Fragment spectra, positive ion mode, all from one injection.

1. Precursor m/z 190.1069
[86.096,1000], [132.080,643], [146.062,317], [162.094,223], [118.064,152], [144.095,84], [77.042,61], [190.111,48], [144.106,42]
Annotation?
Composition C8H16NO4+; not identified further. RT = 381 s

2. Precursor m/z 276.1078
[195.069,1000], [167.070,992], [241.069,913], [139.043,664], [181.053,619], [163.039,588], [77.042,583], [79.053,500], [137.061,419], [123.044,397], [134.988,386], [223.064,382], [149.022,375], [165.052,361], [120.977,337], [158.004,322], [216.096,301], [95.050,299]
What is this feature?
Ion formula probably C11H18NO7+. RT = 381 s

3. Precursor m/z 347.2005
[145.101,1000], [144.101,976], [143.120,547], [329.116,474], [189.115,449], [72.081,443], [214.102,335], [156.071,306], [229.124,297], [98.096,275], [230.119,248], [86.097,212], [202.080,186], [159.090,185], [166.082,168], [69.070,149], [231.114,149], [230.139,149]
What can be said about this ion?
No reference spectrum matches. No confident formula. Fragments with one fitting formula: 145.101 C11H13+, 98.096 C6H12N+, 86.097 C5H12N+, 72.081 C4H10N+, 69.070 C5H9+. RT = 383 s

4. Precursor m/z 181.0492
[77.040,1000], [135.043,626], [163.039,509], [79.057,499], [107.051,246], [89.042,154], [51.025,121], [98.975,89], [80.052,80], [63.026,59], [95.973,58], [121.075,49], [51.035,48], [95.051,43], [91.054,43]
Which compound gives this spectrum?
Ion C9H9O4+, likely [M+H]+ of C9H8O4; structure open. Some main peaks are unassigned, so the spectrum may be mixed. RT = 384 s

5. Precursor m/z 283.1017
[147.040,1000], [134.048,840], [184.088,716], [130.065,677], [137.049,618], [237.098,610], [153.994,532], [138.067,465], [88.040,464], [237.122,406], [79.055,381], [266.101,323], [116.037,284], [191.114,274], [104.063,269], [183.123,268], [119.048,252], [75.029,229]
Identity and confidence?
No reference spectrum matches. No confident formula. Fragments with one fitting formula: 130.065 C9H8N+, 88.040 C3H6NO2+, 79.055 C6H7+. RT = 386 s

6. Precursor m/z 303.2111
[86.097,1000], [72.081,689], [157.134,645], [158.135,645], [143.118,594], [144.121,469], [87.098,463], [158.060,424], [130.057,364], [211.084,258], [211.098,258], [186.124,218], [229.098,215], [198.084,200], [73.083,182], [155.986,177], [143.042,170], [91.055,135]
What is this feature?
Ion formula probably C14H28N3O4+. The selected precursor is its M+1 isotope peak. RT = 387 s

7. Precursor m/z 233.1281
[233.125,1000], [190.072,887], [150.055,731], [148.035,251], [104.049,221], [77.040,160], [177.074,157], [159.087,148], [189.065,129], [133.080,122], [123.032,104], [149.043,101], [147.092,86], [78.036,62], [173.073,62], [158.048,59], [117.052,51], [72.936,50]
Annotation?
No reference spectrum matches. No confident formula. Fragments with one fitting formula: 147.092 C9H11N2+, 77.040 C6H5+. RT = 388 s

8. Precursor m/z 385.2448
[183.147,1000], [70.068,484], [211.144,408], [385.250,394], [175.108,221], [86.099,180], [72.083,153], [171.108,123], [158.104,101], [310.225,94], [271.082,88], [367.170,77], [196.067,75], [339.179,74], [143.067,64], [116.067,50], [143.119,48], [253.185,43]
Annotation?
Ion formula probably C18H33N4O5+. This spectrum alone may not be enough to confirm it. RT = 390 s

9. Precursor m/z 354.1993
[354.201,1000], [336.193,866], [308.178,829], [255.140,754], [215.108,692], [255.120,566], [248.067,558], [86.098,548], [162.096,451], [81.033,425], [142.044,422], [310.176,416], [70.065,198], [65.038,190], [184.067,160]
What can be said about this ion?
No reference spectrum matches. No confident formula. Fragments with one fitting formula: 86.098 C5H12N+, 70.065 C4H8N+, 65.038 C5H5+. RT = 391 s

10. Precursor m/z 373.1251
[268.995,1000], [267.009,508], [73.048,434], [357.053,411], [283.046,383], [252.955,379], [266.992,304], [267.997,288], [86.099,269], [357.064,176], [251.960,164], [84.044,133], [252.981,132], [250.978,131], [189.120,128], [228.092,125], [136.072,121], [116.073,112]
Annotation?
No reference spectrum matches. No confident formula. RT = 391 s

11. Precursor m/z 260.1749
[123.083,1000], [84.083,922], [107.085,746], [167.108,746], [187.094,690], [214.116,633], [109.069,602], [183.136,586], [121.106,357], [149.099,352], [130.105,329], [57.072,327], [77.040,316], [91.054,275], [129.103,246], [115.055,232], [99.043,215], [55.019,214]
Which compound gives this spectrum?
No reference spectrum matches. No confident formula. Fragments with one fitting formula: 129.103 C6H13N2O+, 115.055 C9H7+, 107.085 C8H11+, 91.054 C7H7+, 55.019 C3H3O+. RT = 393 s

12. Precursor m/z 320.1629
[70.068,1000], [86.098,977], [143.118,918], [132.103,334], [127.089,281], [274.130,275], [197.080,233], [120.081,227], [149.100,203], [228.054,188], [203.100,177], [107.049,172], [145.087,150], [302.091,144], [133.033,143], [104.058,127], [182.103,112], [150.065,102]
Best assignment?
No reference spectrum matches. No confident formula. Fragments with one fitting formula: 132.103 C6H14NO2+, 120.081 C8H10N+. RT = 393 s

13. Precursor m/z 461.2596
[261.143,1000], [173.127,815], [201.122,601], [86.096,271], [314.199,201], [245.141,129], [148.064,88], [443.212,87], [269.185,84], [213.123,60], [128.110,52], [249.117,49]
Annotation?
Ion C20H37N4O8+, likely [M+H]+ of C20H36N4O8; structure open. RT = 396 s

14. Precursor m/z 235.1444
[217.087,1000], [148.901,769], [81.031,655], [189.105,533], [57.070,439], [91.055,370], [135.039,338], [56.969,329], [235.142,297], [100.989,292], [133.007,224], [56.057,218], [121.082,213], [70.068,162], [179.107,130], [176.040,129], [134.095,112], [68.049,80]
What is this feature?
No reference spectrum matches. No confident formula. Fragments with one fitting formula: 91.055 C7H7+, 68.049 C4H6N+, 57.070 C4H9+. RT = 397 s

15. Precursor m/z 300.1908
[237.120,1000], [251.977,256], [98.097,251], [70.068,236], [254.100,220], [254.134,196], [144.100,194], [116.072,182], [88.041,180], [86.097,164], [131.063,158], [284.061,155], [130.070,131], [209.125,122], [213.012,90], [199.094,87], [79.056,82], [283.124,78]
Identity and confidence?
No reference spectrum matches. No confident formula. Fragments with one fitting formula: 116.072 C5H10NO2+, 98.097 C6H12N+, 86.097 C5H12N+. RT = 397 s

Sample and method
Source given for the study: vinegar
Acquired on: Agilent 5977B,  TripleTOF5600
Material: commercial vinegar
Dataset: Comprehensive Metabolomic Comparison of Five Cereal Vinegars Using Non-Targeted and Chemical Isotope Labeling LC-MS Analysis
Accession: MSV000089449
